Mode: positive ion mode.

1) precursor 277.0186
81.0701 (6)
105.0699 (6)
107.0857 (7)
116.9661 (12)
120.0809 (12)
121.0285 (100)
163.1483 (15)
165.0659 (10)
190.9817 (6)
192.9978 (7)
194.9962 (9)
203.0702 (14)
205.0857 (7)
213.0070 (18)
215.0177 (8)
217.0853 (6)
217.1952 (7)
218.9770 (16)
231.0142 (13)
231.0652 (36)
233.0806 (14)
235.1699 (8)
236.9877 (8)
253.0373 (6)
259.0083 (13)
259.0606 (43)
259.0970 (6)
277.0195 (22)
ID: Neutral losses: H2O to 259.0083, CH2O2 to 231.0142. No formula scored well. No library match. Elutes at 118 s.

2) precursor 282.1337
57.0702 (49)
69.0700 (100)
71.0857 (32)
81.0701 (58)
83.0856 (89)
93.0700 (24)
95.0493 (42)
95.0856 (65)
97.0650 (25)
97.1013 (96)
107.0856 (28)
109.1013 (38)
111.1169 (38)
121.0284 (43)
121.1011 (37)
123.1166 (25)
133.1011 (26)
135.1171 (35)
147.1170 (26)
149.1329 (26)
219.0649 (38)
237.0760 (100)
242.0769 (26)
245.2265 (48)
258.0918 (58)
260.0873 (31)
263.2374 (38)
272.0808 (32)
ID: Neutral losses: C2H7N to 237.0760. Likely formula C14H16O5 ([M+NH4]+, ion C14H20NO5+). Elutes at 119 s.
Candidates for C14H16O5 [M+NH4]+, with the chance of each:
  0.12 ethyl 4,6-dimethoxy-3-methyl-1-benzofuran-2-carboxylate, CCOC(=O)c1oc2cc(OC)cc(OC)c2c1C
  0.08 CCOC(=O)c1c(C)oc2cc(OCC)c(O)cc12
  0.08 ethyl 5,6-dimethoxy-2-methyl-1-benzofuran-3-carboxylate, CCOC(=O)c1c(C)oc2cc(OC)c(OC)cc12
  0.72 none of these

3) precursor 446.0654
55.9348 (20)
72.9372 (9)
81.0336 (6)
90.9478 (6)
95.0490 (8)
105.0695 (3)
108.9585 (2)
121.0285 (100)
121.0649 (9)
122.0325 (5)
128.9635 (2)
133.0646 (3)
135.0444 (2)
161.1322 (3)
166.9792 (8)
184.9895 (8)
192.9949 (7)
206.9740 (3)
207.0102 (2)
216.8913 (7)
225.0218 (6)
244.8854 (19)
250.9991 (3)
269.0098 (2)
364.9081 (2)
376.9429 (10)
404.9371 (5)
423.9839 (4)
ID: Small ions: 121.0649 C8H9O+, 95.0490 C6H7O+, 81.0336 C5H5O+. No formula scored well. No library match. Elutes at 119 s.

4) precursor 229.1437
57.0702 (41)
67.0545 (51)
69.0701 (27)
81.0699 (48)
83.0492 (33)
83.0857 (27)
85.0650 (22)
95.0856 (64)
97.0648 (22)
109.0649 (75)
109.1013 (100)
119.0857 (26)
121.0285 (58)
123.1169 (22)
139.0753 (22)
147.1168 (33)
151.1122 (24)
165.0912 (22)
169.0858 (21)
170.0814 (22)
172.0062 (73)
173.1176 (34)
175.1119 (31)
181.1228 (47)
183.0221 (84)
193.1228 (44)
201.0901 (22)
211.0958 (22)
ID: Neutral losses: 2 H2O to 193.1228, 3 H2O to 175.1119, C6H10O4 to 83.0857. Small ions: 173.1176 C9H17O3+, 109.1013 C8H13+, 109.0649 C7H9O+, 95.0856 C7H11+, 83.0492 C5H7O+, 81.0699 C6H9+, 67.0545 C5H7+, 57.0702 C4H9+. No formula scored well. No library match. Elutes at 119 s.

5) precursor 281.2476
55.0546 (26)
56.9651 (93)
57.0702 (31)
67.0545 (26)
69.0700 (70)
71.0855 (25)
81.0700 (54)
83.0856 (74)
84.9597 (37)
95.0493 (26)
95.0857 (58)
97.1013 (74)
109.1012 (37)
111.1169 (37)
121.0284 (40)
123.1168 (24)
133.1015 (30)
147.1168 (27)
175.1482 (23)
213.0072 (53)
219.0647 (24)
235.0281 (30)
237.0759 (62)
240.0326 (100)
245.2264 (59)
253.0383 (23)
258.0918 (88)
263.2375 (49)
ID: Neutral losses: H2O to 263.2375, 2 H2O to 245.2264. The ion is C18H33O2+. Elutes at 119 s.

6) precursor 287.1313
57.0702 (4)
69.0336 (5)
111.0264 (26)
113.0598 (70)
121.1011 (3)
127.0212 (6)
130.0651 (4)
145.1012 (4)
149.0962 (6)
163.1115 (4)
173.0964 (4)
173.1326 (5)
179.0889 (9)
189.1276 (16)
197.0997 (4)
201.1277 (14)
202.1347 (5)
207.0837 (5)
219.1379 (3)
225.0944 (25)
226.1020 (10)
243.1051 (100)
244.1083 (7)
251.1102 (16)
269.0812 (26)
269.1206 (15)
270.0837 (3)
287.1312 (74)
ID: Neutral losses: H2O to 269.1206, 2 H2O to 251.1102. Small ions: 149.0962 C10H13O+, 113.0598 C6H9O2+, 69.0336 C4H5O+. Candidate ion formulas, none certain: C14H23O4S+, score 0.87. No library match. Elutes at 120 s.

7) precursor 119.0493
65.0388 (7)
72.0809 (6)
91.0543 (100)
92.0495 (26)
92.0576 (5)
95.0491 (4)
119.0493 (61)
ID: Neutral losses: CO to 91.0543. The ion is C8H7O+. Elutes at 121 s.
Candidates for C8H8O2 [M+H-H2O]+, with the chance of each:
  0.30 Phenylacetic acid, O=C(O)Cc1ccccc1
  0.70 none of these

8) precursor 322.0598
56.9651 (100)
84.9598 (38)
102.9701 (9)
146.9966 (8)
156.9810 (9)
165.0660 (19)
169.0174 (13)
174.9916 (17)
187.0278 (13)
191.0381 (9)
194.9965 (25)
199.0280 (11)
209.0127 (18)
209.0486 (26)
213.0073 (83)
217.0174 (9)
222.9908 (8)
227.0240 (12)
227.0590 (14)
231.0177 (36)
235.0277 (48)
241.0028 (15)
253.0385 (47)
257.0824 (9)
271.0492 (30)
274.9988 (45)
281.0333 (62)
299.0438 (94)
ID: Likely calcium adduct ion: CaC13H16NO6+. Elutes at 121 s.

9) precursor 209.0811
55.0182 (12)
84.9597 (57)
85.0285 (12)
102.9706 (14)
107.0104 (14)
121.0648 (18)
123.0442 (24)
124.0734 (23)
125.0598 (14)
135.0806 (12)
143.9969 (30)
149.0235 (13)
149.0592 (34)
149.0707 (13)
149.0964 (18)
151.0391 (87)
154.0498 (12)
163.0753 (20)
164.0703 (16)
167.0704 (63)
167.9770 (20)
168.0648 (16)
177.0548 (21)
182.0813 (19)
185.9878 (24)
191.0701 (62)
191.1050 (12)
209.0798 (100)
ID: Neutral losses: H2O to 191.0701, CH4O to 177.0548, C2H2O to 167.0704, C2H4O2 to 149.0592. Small ions: 149.0964 C10H13O+, 135.0806 C9H11O+, 125.0598 C7H9O2+, 123.0442 C7H7O2+, 121.0648 C8H9O+, 85.0285 C4H5O2+, 55.0182 C3H3O+. Candidate ion formulas, none certain: C11H13O4+, score 0.87. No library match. Elutes at 122 s.

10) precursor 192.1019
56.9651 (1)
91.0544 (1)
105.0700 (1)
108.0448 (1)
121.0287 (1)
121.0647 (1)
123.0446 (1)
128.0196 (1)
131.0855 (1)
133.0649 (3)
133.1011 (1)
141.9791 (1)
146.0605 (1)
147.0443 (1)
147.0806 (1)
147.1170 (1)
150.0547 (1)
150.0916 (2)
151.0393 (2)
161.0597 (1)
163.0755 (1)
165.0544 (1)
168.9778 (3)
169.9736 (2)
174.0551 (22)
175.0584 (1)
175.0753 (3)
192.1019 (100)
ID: Neutral losses: NH3 to 175.0753. The ion is C11H14NO2+. This scan alone may not settle the call. Elutes at 124 s.

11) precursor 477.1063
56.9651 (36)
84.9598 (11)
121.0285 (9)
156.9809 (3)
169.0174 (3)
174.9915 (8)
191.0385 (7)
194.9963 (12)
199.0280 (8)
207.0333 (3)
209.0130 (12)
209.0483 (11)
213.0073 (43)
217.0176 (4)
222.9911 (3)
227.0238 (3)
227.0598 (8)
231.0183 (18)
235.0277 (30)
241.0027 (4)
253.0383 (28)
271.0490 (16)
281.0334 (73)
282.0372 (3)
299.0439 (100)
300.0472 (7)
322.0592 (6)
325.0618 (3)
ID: Reads as metal adduct ion. Elutes at 124 s.

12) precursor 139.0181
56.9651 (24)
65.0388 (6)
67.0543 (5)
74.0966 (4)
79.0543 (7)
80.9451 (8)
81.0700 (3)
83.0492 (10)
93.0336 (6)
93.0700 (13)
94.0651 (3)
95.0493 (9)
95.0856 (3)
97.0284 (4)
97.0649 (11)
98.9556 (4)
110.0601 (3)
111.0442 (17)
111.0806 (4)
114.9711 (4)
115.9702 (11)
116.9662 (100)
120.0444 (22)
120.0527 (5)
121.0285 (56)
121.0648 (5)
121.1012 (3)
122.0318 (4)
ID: Small ions: 65.0388 C5H5+. No formula scored well. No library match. Elutes at 125 s.

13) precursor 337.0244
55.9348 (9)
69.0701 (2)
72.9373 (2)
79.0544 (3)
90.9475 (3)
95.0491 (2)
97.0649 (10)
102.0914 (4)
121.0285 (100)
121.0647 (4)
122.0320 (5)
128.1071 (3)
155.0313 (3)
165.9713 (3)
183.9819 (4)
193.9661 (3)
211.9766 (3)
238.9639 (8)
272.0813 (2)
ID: Likely iron adduct ion: FeC13H15NO6+. This scan alone may not settle the call. Elutes at 126 s.

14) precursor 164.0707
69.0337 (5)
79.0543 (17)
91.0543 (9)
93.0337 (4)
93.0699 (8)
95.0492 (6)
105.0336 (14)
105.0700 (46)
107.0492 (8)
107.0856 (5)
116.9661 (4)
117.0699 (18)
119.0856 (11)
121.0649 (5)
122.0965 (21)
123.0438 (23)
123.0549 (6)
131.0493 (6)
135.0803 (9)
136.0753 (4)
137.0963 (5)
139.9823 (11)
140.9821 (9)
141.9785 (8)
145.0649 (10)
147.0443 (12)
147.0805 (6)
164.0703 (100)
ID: Neutral losses: NH3 to 147.0443, HNCO to 121.0649. Ion formula probably C9H10NO2+. Elutes at 127 s.

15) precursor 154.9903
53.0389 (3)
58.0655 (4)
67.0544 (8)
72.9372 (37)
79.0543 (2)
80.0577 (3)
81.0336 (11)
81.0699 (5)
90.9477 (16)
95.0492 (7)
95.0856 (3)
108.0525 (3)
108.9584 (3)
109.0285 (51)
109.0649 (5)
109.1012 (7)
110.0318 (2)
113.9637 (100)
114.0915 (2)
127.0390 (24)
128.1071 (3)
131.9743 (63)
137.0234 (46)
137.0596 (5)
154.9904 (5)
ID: Likely iron adduct ion: FeC4H7N2O+. Elutes at 127 s.

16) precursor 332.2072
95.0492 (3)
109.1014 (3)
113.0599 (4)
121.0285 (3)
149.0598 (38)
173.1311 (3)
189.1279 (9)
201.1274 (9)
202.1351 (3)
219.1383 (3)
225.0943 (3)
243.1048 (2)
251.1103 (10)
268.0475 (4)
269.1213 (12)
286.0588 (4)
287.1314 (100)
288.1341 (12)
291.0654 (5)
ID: Ion formula probably C16H30NO6+. This scan alone may not settle the call. Much of the strong signal is not assigned to this ion. Elutes at 128 s.

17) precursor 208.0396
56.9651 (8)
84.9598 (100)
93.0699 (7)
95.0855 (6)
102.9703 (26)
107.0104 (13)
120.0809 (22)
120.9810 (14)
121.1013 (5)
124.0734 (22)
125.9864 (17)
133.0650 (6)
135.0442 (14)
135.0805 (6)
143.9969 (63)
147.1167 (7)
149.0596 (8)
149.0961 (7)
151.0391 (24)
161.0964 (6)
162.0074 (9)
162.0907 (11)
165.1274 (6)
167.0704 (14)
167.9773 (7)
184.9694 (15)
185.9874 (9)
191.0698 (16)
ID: Reads as inorganic or metal-containing ion. This scan alone may not settle the call. Elutes at 128 s.

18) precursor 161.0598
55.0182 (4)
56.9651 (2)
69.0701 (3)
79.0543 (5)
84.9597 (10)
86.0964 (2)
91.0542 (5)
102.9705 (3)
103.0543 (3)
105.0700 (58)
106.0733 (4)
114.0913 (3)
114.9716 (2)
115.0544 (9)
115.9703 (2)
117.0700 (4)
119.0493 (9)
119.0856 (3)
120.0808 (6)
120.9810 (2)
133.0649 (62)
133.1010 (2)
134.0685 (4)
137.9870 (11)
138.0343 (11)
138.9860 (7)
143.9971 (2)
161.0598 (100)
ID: Neutral losses: CO to 133.0649, C2H2O to 119.0493, CH2O2 to 115.0544. Small ions: 117.0700 C9H9+, 115.0544 C9H7+, 105.0700 C8H9+, 91.0542 C7H7+, 79.0543 C6H7+, 55.0182 C3H3O+. Candidate ion formulas, none certain: C10H9O2+, score 0.92. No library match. Elutes at 129 s.

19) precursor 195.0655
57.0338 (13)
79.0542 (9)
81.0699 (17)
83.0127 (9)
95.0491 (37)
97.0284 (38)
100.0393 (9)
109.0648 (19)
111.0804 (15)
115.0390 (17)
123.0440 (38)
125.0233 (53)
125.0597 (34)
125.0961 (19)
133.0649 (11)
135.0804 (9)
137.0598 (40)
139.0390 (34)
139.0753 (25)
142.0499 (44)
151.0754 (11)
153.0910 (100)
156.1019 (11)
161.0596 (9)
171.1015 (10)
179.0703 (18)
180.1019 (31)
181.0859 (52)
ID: Neutral losses: CO2 to 151.0754, C3H2O3 to 109.0648. Likely formula C10H10O4 ([M+H]+, ion C10H11O4+). Elutes at 130 s.

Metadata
Organism: Alternaria
Mass spectrometer: Q Exactive
Sample: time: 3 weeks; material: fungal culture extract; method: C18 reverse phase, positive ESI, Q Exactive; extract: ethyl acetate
Study: Chemical and Genetic Fungal Diversity
